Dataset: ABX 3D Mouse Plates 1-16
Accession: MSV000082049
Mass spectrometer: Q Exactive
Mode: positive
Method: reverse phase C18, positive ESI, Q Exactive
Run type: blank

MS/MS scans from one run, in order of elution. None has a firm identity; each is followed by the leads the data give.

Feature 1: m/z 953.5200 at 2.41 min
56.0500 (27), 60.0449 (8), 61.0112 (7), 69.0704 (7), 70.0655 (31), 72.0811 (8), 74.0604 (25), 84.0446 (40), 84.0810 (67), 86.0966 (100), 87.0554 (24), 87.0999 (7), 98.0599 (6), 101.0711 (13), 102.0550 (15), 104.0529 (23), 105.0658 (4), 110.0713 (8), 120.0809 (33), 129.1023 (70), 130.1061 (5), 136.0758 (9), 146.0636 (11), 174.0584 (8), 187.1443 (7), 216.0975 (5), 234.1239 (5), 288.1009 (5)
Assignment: Small ions: 136.0758 C8H10NO+, 129.1023 C6H13N2O+, 120.0809 C8H10N+, 110.0713 C5H8N3+, 102.0550 C4H8NO2+, 101.0711 C4H9N2O+, 87.0554 C3H7N2O+, 86.0966 C5H12N+, 84.0810 C5H10N+, 84.0446 C4H6NO+, 74.0604 C3H8NO+, 72.0811 C4H10N+, 70.0655 C4H8N+, 69.0704 C5H9+, 60.0449 C2H6NO+, 56.0500 C3H6N+. Commonly read as 120.0809 (phenylalanine immonium), 86.0966 (leucine or isoleucine immonium), 84.0810 (lysine or pipecolate immonium), though other structures fit.

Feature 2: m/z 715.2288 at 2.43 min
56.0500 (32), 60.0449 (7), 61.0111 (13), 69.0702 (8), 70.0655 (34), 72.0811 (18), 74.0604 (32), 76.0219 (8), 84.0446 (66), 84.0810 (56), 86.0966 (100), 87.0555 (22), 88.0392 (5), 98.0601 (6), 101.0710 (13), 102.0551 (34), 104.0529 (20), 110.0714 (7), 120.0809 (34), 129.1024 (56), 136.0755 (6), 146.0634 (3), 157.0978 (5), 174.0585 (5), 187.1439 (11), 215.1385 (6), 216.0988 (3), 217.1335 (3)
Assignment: Small ions: 129.1024 C6H13N2O+, 120.0809 C8H10N+, 110.0714 C5H8N3+, 102.0551 C4H8NO2+, 101.0710 C4H9N2O+, 98.0601 C5H8NO+, 88.0392 C3H6NO2+, 87.0555 C3H7N2O+, 86.0966 C5H12N+, 84.0810 C5H10N+, 84.0446 C4H6NO+, 74.0604 C3H8NO+, 72.0811 C4H10N+, 70.0655 C4H8N+, 69.0702 C5H9+, 60.0449 C2H6NO+, 56.0500 C3H6N+. Commonly read as 120.0809 (phenylalanine immonium), 86.0966 (leucine or isoleucine immonium), 84.0810 (lysine or pipecolate immonium), though other structures fit.

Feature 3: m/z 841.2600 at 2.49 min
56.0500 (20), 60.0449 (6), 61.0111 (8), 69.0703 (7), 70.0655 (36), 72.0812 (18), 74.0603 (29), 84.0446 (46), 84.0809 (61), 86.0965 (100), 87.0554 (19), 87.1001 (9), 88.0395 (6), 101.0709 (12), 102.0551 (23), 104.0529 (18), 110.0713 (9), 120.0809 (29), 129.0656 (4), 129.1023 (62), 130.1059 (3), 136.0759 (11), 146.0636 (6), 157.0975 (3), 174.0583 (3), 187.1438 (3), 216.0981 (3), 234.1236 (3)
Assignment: Small ions: 136.0759 C8H10NO+, 129.1023 C6H13N2O+, 120.0809 C8H10N+, 110.0713 C5H8N3+, 102.0551 C4H8NO2+, 101.0709 C4H9N2O+, 88.0395 C3H6NO2+, 87.0554 C3H7N2O+, 86.0965 C5H12N+, 84.0809 C5H10N+, 84.0446 C4H6NO+, 74.0603 C3H8NO+, 72.0812 C4H10N+, 70.0655 C4H8N+, 69.0703 C5H9+, 60.0449 C2H6NO+, 56.0500 C3H6N+. Commonly read as 120.0809 (phenylalanine immonium), 86.0965 (leucine or isoleucine immonium), 84.0809 (lysine or pipecolate immonium), though other structures fit.

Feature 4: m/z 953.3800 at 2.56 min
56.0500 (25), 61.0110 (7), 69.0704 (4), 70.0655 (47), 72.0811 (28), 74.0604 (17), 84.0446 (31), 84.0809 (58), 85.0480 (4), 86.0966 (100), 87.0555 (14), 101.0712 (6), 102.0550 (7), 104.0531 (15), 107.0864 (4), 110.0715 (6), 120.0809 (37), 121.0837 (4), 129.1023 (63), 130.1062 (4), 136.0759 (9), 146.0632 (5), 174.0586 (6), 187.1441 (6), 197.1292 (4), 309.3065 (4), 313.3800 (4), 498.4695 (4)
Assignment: Small ions: 136.0759 C8H10NO+, 129.1023 C6H13N2O+, 120.0809 C8H10N+, 110.0715 C5H8N3+, 102.0550 C4H8NO2+, 101.0712 C4H9N2O+, 87.0555 C3H7N2O+, 86.0966 C5H12N+, 84.0809 C5H10N+, 84.0446 C4H6NO+, 74.0604 C3H8NO+, 72.0811 C4H10N+, 70.0655 C4H8N+, 56.0500 C3H6N+. Commonly read as 120.0809 (phenylalanine immonium), 86.0966 (leucine or isoleucine immonium), 84.0809 (lysine or pipecolate immonium), though other structures fit.

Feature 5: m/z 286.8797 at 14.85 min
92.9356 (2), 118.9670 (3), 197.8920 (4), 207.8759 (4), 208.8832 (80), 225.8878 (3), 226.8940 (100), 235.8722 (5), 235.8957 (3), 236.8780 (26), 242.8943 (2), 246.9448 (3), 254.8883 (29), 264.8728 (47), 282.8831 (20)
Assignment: Reads as inorganic or metal-containing ion. Confidence 0.65.
